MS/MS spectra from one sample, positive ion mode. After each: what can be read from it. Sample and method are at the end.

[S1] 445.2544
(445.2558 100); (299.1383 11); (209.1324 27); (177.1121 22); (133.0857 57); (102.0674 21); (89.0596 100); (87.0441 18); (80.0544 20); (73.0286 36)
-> Best ion formula, uncertain: C24H38NaO6+. This ion alone may not settle the call. RT 243 s.
Peaks:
m/z 73.0286 C3H5O2+
m/z 87.0441 C4H7O2+
m/z 209.1324 C16H17+
m/z 445.2558 precursor

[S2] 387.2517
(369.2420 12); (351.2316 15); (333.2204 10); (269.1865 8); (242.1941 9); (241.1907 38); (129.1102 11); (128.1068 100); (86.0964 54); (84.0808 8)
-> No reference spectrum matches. Formula: undetermined. Losses from the precursor: H2O to 369.2420, 2 H2O to 351.2316. Small ions: 86.0964 C5H12N+, 84.0808 C5H10N+. RT 243 s.

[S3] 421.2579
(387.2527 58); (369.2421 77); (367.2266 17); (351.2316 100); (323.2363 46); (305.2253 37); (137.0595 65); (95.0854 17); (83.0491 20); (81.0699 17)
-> Likely formula C24H36O6 ([M+H]+, ion C24H37O6+). Class: Steroids and steroid derivatives. RT 261 s.
Peaks:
m/z 81.0699 C6H9+
m/z 83.0491 C5H7O+
m/z 95.0854 C7H11+
m/z 137.0595 C8H9O2+
m/z 305.2253 C23H29+
m/z 323.2363 C23H31O+
m/z 367.2266 C24H31O3+

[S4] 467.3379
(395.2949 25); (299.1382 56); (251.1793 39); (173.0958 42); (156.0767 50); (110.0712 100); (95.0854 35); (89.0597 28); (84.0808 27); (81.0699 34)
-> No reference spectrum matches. Formula: undetermined. Small ions: 95.0854 C7H11+, 89.0597 C4H9O2+, 84.0808 C5H10N+, 81.0699 C6H9+. RT 253 s.

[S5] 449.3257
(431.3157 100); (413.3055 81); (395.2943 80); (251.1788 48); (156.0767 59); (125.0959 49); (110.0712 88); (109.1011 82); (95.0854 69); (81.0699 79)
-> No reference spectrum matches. Formula candidates: C28H41N4O+, score 0.10. Losses from the precursor: H2O to 431.3157, 2 H2O to 413.3055, 3 H2O to 395.2943. Small ions: 125.0959 C8H13O+, 109.1011 C8H13+, 95.0854 C7H11+, 81.0699 C6H9+. RT 262 s.

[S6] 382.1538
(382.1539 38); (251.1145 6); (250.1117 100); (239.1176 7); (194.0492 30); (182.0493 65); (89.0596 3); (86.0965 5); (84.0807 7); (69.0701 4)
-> [M+H]+ of C16H23N5O4S, probably CSc1nc(NCC=C(C)C)c2ncn(C3OC(CO)C(O)C3O)c2n1. Class: Purine nucleosides. RT 256 s.
Chance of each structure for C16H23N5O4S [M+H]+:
CSc1nc(NCC=C(C)C)c2ncn(C3OC(CO)C(O)C3O)c2n1 (0.73)
other (0.27)
Peaks:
m/z 84.0807 C5H10N+ (piece *NCC=C(C)C)
m/z 86.0965 C5H12N+ (piece *NCC=C(C)C)
m/z 182.0493 C6H8N5S+
m/z 194.0492 C7H8N5S+
m/z 250.1117 C11H16N5S+ (piece *n1cnc2c(NCC=C(C)C)nc(SC)nc21)
m/z 382.1539 precursor

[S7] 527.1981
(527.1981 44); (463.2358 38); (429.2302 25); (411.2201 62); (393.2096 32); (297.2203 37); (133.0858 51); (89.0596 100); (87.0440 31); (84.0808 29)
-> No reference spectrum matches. Formula: undetermined. Small ions: 89.0596 C4H9O2+, 87.0440 C4H7O2+, 84.0808 C5H10N+. RT 247 s.

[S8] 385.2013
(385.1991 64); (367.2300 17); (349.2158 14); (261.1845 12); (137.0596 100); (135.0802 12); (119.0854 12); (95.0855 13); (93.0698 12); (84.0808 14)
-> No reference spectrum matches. Formula: undetermined. Small ions: 119.0854 C9H11+, 95.0855 C7H11+, 93.0698 C7H9+, 84.0808 C5H10N+. RT 260 s.

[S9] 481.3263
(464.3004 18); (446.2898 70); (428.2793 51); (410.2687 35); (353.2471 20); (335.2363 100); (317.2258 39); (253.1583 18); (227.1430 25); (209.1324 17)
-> Tentatively 7-oxo-glycodeoxycholate, CC(CCC(=O)NCC(=O)O)C1CCC2C3C(=O)CC4CC(O)CCC4(C)C3CC(O)C12C (C26H41NO6, [M+NH4]+). Class: Steroids and steroid derivatives. RT 251 s.
Chance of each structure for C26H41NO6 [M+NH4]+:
7-oxo-glycodeoxycholate, CC(CCC(=O)NCC(=O)O)C1CCC2C3C(=O)CC4CC(O)CCC4(C)C3CC(O)C12C (0.60)
other (0.40)
Peaks:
m/z 209.1324 C16H17+
m/z 227.1430 C16H19O+
m/z 253.1583 C18H21O+
m/z 317.2258 C24H29+
m/z 335.2363 C24H31O+
m/z 353.2471 C24H33O2+
m/z 410.2687 C26H36NO3+
m/z 428.2793 C26H38NO4+
m/z 446.2898 C26H40NO5+
m/z 464.3004 C26H42NO6+

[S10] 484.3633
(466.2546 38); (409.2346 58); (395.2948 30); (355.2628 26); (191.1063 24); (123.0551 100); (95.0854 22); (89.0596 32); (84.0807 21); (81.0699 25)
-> Best ion formula, uncertain: C27H50NO6+. This ion alone may not settle the call. RT 256 s.
Peaks:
m/z 81.0699 C6H9+
m/z 95.0854 C7H11+
m/z 191.1063 C12H15O2+
m/z 355.2628 C24H35O2+
m/z 395.2948 C27H39O2+

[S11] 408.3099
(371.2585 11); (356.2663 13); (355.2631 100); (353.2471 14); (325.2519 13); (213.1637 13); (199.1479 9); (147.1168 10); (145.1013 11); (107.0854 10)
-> Likely formula C24H38O4 ([M+NH4]+, ion C24H42NO4+). Class: Steroids and steroid derivatives. RT 259 s.
Chance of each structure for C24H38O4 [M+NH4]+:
Apocholic acid, CC(CCC(=O)O)C1CCC2=C3CCC4CC(O)CCC4(C)C3CC(O)C21C (0.30)
other (0.70)
Peaks:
m/z 107.0854 C8H11+
m/z 145.1013 C11H13+
m/z 147.1168 C11H15+
m/z 199.1479 C15H19+
m/z 213.1637 C16H21+
m/z 325.2519 C23H33O+
m/z 355.2631 C24H35O2+

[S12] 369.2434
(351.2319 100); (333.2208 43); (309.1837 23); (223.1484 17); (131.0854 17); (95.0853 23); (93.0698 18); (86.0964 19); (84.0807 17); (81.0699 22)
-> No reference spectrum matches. Formula: undetermined. Losses from the precursor: H2O to 351.2319. Small ions: 131.0854 C10H11+, 95.0853 C7H11+, 93.0698 C7H9+, 86.0964 C5H12N+, 84.0807 C5H10N+, 81.0699 C6H9+. RT 246 s.

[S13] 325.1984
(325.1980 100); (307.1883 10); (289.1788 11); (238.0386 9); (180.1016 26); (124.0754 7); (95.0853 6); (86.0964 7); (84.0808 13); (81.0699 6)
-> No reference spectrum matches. Formula: undetermined. Losses from the precursor: H2O to 307.1883. Small ions: 95.0853 C7H11+, 86.0964 C5H12N+, 84.0808 C5H10N+, 81.0699 C6H9+. RT 248 s.

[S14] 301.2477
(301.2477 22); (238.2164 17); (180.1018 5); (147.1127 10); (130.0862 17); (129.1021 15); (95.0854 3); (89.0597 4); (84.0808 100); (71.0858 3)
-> Tentatively Lys-C10:0, CCCCCCCCCC(=O)NC(CCCCN)C(=O)O (C16H32N2O3, [M+H]+). Class: Carboxylic acids and derivatives. RT 261 s.
Chance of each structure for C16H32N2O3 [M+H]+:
Lys-C10:0, CCCCCCCCCC(=O)NC(CCCCN)C(=O)O (0.50)
C10:0 N-Acyl Lysine, CCCCCCCCCC(=O)NCCCCC(N)C(=O)O (0.04)
other (0.46)
Peaks:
m/z 84.0808 C5H10N+
m/z 129.1021 C6H13N2O+
m/z 130.0862 C6H12NO2+
m/z 147.1127 C6H15N2O2+
m/z 238.2164 C15H28NO+
m/z 301.2477 precursor

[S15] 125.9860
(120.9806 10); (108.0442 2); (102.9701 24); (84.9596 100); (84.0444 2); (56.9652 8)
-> Reads as calcium adduct ion (CaC3H4NO2+). RT 247 s.

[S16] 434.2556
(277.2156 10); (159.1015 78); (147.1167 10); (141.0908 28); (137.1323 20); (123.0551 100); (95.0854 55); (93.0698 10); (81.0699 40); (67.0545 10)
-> Best ion formula, uncertain: C21H40NO6S+. RT 236 s.
Peaks:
m/z 67.0545 C5H7+
m/z 81.0699 C6H9+
m/z 93.0698 C7H9+
m/z 95.0854 C7H11+
m/z 137.1323 C10H17+
m/z 141.0908 C8H13O2+
m/z 147.1167 C11H15+
m/z 159.1015 C8H15O3+
m/z 277.2156 C18H29O2+

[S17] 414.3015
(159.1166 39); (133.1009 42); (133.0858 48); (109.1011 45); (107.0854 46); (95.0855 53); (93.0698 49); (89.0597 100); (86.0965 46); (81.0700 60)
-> Likely Glycoursodeoxycholic acid, CC(CCC(=O)NCC(=O)O)C1CCC2C3C(O)CC4CC(O)CCC4(C)C3CCC12C or a close isomer (C26H43NO5, [M+H-2H2O]+). RT 261 s.
Chance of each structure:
Glycoursodeoxycholic acid, CC(CCC(=O)NCC(=O)O)C1CCC2C3C(O)CC4CC(O)CCC4(C)C3CCC12C as [M+H-2H2O]+ (0.06)
CC(CCC(=O)NCC(=O)O)C1CCC2C3CC=C4CC(O)CCC4(C)C3CCC12C as [M+H-H2O]+ (0.04)
other (0.90)
Peaks:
m/z 81.0700 C6H9+
m/z 86.0965 C5H12N+
m/z 93.0698 C7H9+
m/z 95.0855 C7H11+
m/z 107.0854 C8H11+
m/z 109.1011 C8H13+
m/z 159.1166 C12H15+

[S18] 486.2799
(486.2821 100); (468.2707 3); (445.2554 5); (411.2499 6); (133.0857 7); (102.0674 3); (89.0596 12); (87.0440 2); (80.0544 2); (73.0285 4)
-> Likely formula C26H41NO6 ([M+Na]+, ion C26H41NNaO6+). This ion alone may not settle the call. RT 250 s.
Peaks:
m/z 73.0285 C3H5O2+
m/z 87.0440 C4H7O2+
m/z 411.2499 C24H36NaO4+
m/z 445.2554 C24H38NaO6+
m/z 468.2707 C26H39NNaO5+
m/z 486.2821 precursor

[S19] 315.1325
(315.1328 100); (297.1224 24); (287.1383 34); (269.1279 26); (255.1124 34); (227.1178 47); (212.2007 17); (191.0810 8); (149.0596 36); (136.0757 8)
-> Likely formula C17H18N2O4 ([M+H]+, ion C17H19N2O4+). RT 258 s.
Chance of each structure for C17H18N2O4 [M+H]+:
C=CC1=C(C)C(=O)NC1=Cc1[nH]c(C=O)c(CCC(=O)O)c1C (0.09)
C=CC1=C(C)C(=Cc2[nH]c(C=O)c(CCC(=O)O)c2C)NC1=O (0.09)
other (0.82)
Peaks:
m/z 136.0757 C8H10NO+
m/z 149.0596 C9H9O2+
m/z 191.0810 C10H11N2O2+
m/z 227.1178 C14H15N2O+
m/z 255.1124 C15H15N2O2+
m/z 269.1279 C16H17N2O2+
m/z 287.1383 C16H19N2O3+
m/z 297.1224 C17H17N2O3+
m/z 315.1328 precursor

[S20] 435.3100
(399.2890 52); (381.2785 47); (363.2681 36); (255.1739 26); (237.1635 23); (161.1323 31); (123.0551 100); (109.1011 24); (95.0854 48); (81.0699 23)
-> Composition C26H43O5+; not identified further. Class: Steroids and steroid derivatives. RT 253 s.
Peaks:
m/z 81.0699 C6H9+
m/z 95.0854 C7H11+
m/z 109.1011 C8H13+
m/z 161.1323 C12H17+
m/z 237.1635 C18H21+
m/z 363.2681 C26H35O+
m/z 381.2785 C26H37O2+
m/z 399.2890 C26H39O3+

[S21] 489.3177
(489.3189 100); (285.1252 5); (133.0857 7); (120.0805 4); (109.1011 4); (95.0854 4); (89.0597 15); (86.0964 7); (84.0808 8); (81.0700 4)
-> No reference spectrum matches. Formula: undetermined. Small ions: 120.0805 C8H10N+, 109.1011 C8H13+, 95.0854 C7H11+, 89.0597 C4H9O2+, 86.0964 C5H12N+, 84.0808 C5H10N+, 81.0700 C6H9+. RT 254 s.

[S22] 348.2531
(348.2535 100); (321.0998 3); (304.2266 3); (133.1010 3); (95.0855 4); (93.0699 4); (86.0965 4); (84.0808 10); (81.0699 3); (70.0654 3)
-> Best ion formula, uncertain: C21H34NO3+. RT 255 s.
Chance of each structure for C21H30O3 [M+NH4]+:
Bezisterim, C#CC1(O)CCC2C3C(O)C=C4CC(O)CCC4(C)C3CCC21C (0.10)
C=C1CCC2C(C)(C)CCCC2(C)C1C=CC1=CC(OC)OC1=O (0.05)
other (0.85)
Peaks:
m/z 70.0654 C4H8N+
m/z 81.0699 C6H9+
m/z 84.0808 C5H10N+
m/z 86.0965 C5H12N+
m/z 93.0699 C7H9+
m/z 95.0855 C7H11+
m/z 304.2266 C19H30NO2+
m/z 348.2535 precursor

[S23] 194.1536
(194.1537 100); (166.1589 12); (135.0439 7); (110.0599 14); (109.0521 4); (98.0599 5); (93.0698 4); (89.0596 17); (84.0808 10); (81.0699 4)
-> Best ion formula, uncertain: C12H20NO+. RT 249 s.
Peaks:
m/z 81.0699 C6H9+
m/z 84.0808 C5H10N+
m/z 93.0698 C7H9+
m/z 98.0599 C5H8NO+
m/z 109.0521 C6H7NO+•
m/z 110.0599 C6H8NO+
m/z 166.1589 C11H20N+
m/z 194.1537 precursor

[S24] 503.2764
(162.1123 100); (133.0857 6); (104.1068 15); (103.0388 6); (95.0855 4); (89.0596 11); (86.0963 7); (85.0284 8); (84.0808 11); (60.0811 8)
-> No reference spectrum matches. Formula candidates: C24H43N2O7S+, score 0.08. Small ions: 162.1123 C7H16NO3+, 104.1068 C5H14NO+, 103.0388 C4H7O3+, 89.0596 C4H9O2+, 86.0963 C5H12N+, 85.0284 C4H5O2+, 84.0808 C5H10N+, 60.0811 C3H10N+. RT 258 s.

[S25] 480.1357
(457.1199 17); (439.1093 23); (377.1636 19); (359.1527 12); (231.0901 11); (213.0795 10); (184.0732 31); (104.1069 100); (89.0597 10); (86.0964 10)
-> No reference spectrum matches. Formula: undetermined. Small ions: 104.1069 C5H14NO+, 89.0597 C4H9O2+, 86.0964 C5H12N+. RT 259 s.

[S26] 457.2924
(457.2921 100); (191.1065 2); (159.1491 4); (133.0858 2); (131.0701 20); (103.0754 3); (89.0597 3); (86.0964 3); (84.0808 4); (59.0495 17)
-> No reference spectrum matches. Formula: undetermined. Small ions: 159.1491 C8H19N2O+, 131.0701 C6H11O3+, 103.0754 C5H11O2+, 89.0597 C4H9O2+, 86.0964 C5H12N+, 84.0808 C5H10N+, 59.0495 C3H7O+. RT 254 s.

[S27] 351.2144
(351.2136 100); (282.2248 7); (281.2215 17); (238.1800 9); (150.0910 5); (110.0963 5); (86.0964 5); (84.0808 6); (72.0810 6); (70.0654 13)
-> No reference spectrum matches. Formula: undetermined. Small ions: 110.0963 C7H12N+, 86.0964 C5H12N+, 84.0808 C5H10N+, 72.0810 C4H10N+, 70.0654 C4H8N+. RT 254 s.

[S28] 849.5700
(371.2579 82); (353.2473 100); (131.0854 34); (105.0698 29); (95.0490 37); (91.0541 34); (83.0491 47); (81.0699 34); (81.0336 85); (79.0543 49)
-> Best ion formula, uncertain: C48H81O12+. RT 238 s.
Peaks:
m/z 79.0543 C6H7+
m/z 81.0336 C5H5O+
m/z 81.0699 C6H9+
m/z 83.0491 C5H7O+
m/z 91.0541 C7H7+
m/z 95.0490 C6H7O+
m/z 105.0698 C8H9+
m/z 131.0854 C10H11+
m/z 353.2473 C24H33O2+
m/z 371.2579 C24H35O3+

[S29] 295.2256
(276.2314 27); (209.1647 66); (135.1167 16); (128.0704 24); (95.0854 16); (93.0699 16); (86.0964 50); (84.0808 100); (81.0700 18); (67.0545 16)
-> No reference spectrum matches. Formula: undetermined. Small ions: 135.1167 C10H15+, 95.0854 C7H11+, 93.0699 C7H9+, 86.0964 C5H12N+, 84.0808 C5H10N+, 81.0700 C6H9+, 67.0545 C5H7+. RT 261 s.

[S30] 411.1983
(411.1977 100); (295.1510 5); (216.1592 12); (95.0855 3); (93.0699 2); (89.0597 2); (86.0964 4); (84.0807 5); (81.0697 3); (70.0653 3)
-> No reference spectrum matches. Formula: undetermined. Small ions: 95.0855 C7H11+, 93.0699 C7H9+, 89.0597 C4H9O2+, 86.0964 C5H12N+, 84.0807 C5H10N+, 81.0697 C6H9+, 70.0653 C4H8N+. RT 252 s.

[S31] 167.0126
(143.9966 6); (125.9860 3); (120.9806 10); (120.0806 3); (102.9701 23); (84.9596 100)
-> Likely inorganic or metal-containing ion. RT 241 s.

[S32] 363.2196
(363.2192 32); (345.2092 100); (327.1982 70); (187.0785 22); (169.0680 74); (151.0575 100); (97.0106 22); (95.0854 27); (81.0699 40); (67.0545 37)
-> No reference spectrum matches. Formula candidates: C18H35O5S+, score 0.53. If right, neutral C18H34O5S, [M+H]+. Assuming C18H35O5S+: peaks explained: 345.2092 C18H33O4S+, 327.1982 C18H31O3S+, 187.0785 C9H15O2S+, 169.0680 C9H13OS+, 151.0575 C9H11S+, 97.0106 C5H5S+, 95.0854 C7H11+, 81.0699 C6H9+, 67.0545 C5H7+. Losses from the precursor: H2O to 345.2092, 2 H2O to 327.1982. RT 260 s.

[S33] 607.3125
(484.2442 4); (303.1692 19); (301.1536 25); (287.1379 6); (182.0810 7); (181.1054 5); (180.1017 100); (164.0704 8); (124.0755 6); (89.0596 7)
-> Likely formula C33H42N4O7 ([M+H]+, ion C33H43N4O7+). Class: Tetrapyrroles and derivatives. RT 252 s.
Peaks:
m/z 124.0755 C7H10NO+
m/z 164.0704 C9H10NO2+
m/z 180.1017 C10H14NO2+
m/z 182.0810 C9H12NO3+
m/z 287.1379 C16H19N2O3+
m/z 301.1536 C17H21N2O3+
m/z 303.1692 C17H23N2O3+
m/z 484.2442 C26H34N3O6+

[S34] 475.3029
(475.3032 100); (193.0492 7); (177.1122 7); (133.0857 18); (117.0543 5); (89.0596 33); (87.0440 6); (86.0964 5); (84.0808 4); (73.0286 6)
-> Best ion formula, uncertain: C23H43N2O8+. This scan alone may not settle the call. RT 246 s.
Peaks:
m/z 73.0286 C3H5O2+
m/z 84.0808 C5H10N+
m/z 86.0964 C5H12N+
m/z 87.0440 C4H7O2+
m/z 89.0596 C4H9O2+
m/z 117.0543 C5H9O3+
m/z 177.1122 C8H17O4+
m/z 193.0492 C10H9O4+
m/z 475.3032 precursor

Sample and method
Source: Homo sapiens
Instrument: Q Exactive
Study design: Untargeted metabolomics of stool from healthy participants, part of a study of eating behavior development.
Sample: extract: ethanol-water (9:1); clinical group: healthy; material: stool; method: C18 RP-UHPLC, Q Exactive, positive mode
Data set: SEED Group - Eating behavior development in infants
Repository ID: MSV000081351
